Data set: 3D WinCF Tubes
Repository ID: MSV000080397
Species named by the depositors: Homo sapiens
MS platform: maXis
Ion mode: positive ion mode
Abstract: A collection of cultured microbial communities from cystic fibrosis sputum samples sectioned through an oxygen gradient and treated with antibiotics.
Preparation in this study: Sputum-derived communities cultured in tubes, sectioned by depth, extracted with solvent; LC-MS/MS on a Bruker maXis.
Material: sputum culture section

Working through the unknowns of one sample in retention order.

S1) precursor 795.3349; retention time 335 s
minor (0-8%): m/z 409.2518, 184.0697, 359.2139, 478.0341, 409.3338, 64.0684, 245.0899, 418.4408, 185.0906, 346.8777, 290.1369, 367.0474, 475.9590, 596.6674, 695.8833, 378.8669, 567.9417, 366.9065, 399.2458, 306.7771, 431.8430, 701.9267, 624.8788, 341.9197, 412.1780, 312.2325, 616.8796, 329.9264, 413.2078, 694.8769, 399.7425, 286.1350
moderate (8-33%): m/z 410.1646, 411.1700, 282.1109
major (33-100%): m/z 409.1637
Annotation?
Ion formula probably C44H52NaO12+. Another ion of the same compound would help confirm this. (p = 0.71).
Peak formulas, by exact mass: 399.2458: C23H36NaO4+

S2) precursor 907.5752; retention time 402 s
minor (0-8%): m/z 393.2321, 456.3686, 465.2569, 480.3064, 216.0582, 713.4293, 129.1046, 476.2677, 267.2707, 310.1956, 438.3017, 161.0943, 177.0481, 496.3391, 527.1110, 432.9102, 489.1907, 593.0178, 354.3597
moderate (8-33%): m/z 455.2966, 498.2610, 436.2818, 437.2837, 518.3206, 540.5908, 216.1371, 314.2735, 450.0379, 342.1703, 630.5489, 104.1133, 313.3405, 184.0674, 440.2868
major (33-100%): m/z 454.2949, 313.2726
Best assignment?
Ion formula probably C42H89N2O14P2+. A better scan would help confirm this. (p = 0.79).
Peak formulas, by exact mass: 342.1703: C20H24NO4+; 313.2726: C19H37O3+; 216.1371: C14H18NO+; 161.0943: C11H13O+

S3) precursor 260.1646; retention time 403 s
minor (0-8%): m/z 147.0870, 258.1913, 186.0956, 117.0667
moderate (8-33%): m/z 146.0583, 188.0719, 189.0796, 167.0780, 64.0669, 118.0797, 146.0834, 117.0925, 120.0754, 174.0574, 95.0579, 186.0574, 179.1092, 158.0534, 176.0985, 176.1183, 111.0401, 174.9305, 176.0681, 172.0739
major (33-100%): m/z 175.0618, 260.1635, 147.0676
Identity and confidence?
Tentatively 2-heptyl-3-hydroxy-4(1H)-Quinolone, CCCCCCCc1nc2ccccc2c(O)c1O or a related isomer (C16H21NO2, [M+H]+).

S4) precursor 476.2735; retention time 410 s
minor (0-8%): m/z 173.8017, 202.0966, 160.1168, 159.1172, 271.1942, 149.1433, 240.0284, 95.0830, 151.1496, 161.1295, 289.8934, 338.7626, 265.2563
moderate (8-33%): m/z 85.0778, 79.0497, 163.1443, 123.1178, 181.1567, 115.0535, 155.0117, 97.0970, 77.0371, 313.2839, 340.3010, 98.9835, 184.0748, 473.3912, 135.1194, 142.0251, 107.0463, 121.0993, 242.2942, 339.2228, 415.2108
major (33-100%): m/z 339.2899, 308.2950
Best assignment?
Ion formula probably C21H44NNaO7P+. A better scan would help confirm this.

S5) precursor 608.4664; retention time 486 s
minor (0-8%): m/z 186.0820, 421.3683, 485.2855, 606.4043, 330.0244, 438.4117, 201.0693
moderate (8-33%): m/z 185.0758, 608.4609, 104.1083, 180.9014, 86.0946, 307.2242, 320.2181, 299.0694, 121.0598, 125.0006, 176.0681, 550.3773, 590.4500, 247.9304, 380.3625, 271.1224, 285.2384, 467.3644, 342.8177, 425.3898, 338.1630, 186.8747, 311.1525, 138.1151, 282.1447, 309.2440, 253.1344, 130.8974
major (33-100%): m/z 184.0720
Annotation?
Ion C32H67NO7P+, likely [M+H]+ of C32H66NO7P; structure open. Likely class: Glycerophospholipids. (p = 0.84).
Peak formulas, by exact mass: 608.4609: precursor; 590.4500: C32H65NO6P+ loss of H2O; 438.4117: C31H52N+; 307.2242: C19H31O3+; 282.1447: C11H25NO5P+; 125.0006: C2H6O4P+

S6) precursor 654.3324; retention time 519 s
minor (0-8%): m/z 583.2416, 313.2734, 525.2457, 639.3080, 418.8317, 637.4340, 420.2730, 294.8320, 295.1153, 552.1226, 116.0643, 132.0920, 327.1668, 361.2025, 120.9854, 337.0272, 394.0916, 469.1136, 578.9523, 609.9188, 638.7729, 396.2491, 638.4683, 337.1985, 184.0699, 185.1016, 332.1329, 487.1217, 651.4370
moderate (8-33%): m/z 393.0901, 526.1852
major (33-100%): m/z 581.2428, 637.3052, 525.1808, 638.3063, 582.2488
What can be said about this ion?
Ion formula probably C33H54NO8P2+. This spectrum alone may not be enough to confirm it. (p = 0.62).
Peak formulas, by exact mass: 637.3052: C33H51O8P2+ loss of NH3; 581.2428: C29H43O8P2+ loss of C4H11N; 525.1808: C25H35O8P2+; 469.1136: C21H27O8P2+; 420.2730: C24H38NO5+; 337.1985: C19H29O5+; 313.2734: C19H37O3+

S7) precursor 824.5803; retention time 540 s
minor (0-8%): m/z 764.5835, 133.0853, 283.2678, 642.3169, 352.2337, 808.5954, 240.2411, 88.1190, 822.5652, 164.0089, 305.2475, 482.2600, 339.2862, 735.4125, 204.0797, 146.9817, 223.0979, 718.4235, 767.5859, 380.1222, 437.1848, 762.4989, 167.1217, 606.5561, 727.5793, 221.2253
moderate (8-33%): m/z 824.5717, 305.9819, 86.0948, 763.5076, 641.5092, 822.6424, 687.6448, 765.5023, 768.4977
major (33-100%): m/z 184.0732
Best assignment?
Ion C46H83NO9P+, likely [M+H]+ of C46H82NO9P; structure open. (p = 0.75).
Peak formulas, by exact mass: 824.5717: precursor; 765.5023: C43H74O9P+ loss of C3H9N; 762.4989: C43H73NO8P+ loss of C3H10O; 727.5793: C46H79O6+ loss of H4NO3P; 339.2862: C21H39O3+; 305.2475: C20H33O2+; 221.2253: C16H29+; 204.0797: C15H10N+; 164.0089: C4H7NO4P+; 86.0948: C5H12N+

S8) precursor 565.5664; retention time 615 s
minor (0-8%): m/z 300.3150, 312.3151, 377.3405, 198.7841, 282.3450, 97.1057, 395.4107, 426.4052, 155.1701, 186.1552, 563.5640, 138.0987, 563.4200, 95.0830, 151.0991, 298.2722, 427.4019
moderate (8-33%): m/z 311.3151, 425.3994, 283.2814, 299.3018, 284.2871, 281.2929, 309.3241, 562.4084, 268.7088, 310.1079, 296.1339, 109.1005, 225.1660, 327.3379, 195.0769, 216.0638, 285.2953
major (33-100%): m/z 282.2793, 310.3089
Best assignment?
Ion formula probably C36H73N2O2+. (p = 0.60).
Peak formulas, by exact mass: 327.3379: C20H43N2O+; 310.3089: C20H40NO+; 309.3241: C20H41N2+; 298.2722: C18H36NO2+; 282.2793: C18H36NO+; 281.2929: C18H37N2+; 109.1005: C8H13+
Structure candidates for C36H72N2O2 [M+H]+, most likely first: N-[2-(hexadecanoylamino)ethyl]octadecanamide, CCCCCCCCCCCCCCCCCC(=O)NCCNC(=O)CCCCCCCCCCCCCCC (20%); N-[4-(hexadecanoylamino)butyl]hexadecanamide, CCCCCCCCCCCCCCCC(=O)NCCCCNC(=O)CCCCCCCCCCCCCCC (7%); something else (73%)
